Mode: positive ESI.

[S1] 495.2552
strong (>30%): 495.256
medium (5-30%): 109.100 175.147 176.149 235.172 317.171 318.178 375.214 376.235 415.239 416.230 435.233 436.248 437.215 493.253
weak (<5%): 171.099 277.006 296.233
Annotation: Best ion formula, uncertain: C24H40NaO9+. A better scan would help confirm this. Elutes at 321 s.

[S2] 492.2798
strong (>30%): 175.147 [C13H19+] 415.233 [C21H35O8+ loss of C2H7NO2]
medium (5-30%): 119.081 133.100 [C10H13+] 146.106 147.117 [C11H15+] 176.153 416.242 420.175 426.139 444.150 492.278 [C23H42NO10+ precursor]
weak (<5%): 107.085 [C8H11+] 131.085 [C10H11+] 295.191 [C17H27O4+] 356.213 413.257 421.129
Annotation: C23H42NO10+; most likely C23H38O10 as [M+NH4]+. No structure assigned. Estimated probability 0.82. Elutes at 326 s.
Chance of each structure for C23H38O10 [M+NH4]+: 9% (4,6,7,9-tetraacetyloxy-5-propyldecan-2-yl) acetate, CCCC(C(CC(C)OC(C)=O)OC(C)=O)C(OC(C)=O)C(CC(C)OC(C)=O)OC(C)=O; 5% CCCC(CC(CC(CC(CC(C)OC(C)=O)OC(C)=O)OC(C)=O)OC(C)=O)OC(C)=O (in silico); 86% none of these

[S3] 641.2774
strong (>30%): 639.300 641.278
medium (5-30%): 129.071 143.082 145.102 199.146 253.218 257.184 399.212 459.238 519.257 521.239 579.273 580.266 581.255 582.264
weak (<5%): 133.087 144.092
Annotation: Precursor loses C2H4O2 to 581.255. By mass alone: 145.102 C11H13+, 129.071 C10H9+. Elutes at 318 s.

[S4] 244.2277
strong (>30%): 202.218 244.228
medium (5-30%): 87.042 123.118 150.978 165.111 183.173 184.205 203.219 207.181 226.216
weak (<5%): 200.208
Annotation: The ion is C14H30NO2+. A better scan would help confirm this. Elutes at 318 s.

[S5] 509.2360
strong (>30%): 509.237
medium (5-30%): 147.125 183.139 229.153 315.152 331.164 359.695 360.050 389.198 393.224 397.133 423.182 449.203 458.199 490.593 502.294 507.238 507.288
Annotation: Best ion formula, uncertain: C24H38NaO10+. A better scan would help confirm this. Elutes at 320 s.

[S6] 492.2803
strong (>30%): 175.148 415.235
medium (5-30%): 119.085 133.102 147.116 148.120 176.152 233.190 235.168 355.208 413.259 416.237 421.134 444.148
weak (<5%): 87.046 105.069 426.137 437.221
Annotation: The ion is C23H42NO10+. A better scan would help confirm this. Elutes at 326 s.

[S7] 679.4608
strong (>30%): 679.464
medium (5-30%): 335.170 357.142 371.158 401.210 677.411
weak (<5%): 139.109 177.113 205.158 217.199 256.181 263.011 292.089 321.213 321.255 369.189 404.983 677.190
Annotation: Best ion formula, uncertain: C33H68NaO12+. This ion alone may not settle the call. Elutes at 319 s.

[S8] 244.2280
strong (>30%): 202.217 [C12H28NO+ loss of C2H2O] 244.225 [C14H30NO2+ precursor]
medium (5-30%): 83.082 85.100 130.000 184.215 202.245 203.224 217.099 226.201 227.221
weak (<5%): 187.020 242.288
Annotation: [M+H]+ of C14H29NO2; a weak lead is N-lauroylethanolamine, CCCCCCCCCCCC(=O)NCCO or something close to it. A better scan would help confirm this. Estimated probability 0.57. Elutes at 317 s.
Chance of each structure for C14H29NO2 [M+H]+: 40% N-lauroylethanolamine, CCCCCCCCCCCC(=O)NCCO; 60% none of these

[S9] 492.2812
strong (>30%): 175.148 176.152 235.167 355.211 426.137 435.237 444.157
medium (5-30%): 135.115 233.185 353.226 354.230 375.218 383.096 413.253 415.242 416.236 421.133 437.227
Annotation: The ion is C23H42NO10+. A better scan would help confirm this. Much of the strong signal is not assigned to this ion. Elutes at 320 s.

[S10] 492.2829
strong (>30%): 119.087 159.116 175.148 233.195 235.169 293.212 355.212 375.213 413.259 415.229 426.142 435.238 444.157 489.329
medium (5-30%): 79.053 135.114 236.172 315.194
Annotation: Best ion formula, uncertain: C23H42NO10+. A better scan would help confirm this. Elutes at 321 s.

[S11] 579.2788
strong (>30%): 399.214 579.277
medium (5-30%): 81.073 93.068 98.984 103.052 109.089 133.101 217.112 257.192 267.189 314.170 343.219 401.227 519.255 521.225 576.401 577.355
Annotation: Best ion formula, uncertain: C28H44NaO11+. A better scan would help confirm this. Elutes at 323 s.

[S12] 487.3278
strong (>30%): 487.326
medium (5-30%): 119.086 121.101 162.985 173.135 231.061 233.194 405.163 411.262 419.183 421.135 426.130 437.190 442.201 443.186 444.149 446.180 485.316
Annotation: By mass alone: 121.101 C9H13+, 119.086 C9H11+. Elutes at 320 s.

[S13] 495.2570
strong (>30%): 495.256 [C24H40NaO9+ precursor]
medium (5-30%): 175.147 [C13H19+] 235.171 255.175 [C18H23O+] 295.186 [C15H28NaO4+] 315.201 317.174 375.217 [C22H31O5+] 377.196 [C21H29O6+] 415.228 [C19H36NaO8+ loss of C5H4O] 435.237 436.242 437.220 493.230
weak (<5%): 119.087 133.099 147.114 405.165
Annotation: Best ion formula, uncertain: C24H40NaO9+. A better scan would help confirm this. Estimated probability 0.80. Elutes at 320 s.

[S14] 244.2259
strong (>30%): 202.217 [C12H28NO+ loss of C2H2O]
medium (5-30%): 120.858 143.087 184.206 [C12H26N+ loss of C2H4O2] 203.222 226.195 226.220 244.225 [C14H30NO2+ precursor]
weak (<5%): 111.077 123.111 192.070 202.883 242.281
Annotation: C14H30NO2+; most likely C14H29NO2 as [M+H]+. No structure assigned. A better scan would help confirm this. Estimated probability 0.81. Elutes at 316 s.
Chance of each structure for C14H29NO2 [M+H]+: 31% N-lauroylethanolamine, CCCCCCCCCCCC(=O)NCCO; 69% none of these

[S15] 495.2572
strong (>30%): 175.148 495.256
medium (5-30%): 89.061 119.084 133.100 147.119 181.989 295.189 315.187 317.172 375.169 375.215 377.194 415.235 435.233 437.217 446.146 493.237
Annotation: Best ion formula, uncertain: C24H40NaO9+. A better scan would help confirm this. Elutes at 319 s.

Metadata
Organism or sample type: Homo sapiens
MS platform: maXis
Preparation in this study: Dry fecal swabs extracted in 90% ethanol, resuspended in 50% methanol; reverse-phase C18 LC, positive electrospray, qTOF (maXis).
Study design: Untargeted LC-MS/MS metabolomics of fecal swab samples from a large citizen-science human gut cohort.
Clinical group: healthy
Material: feces
Extract: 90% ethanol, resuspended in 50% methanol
Data set: AmericanGut3K dataset
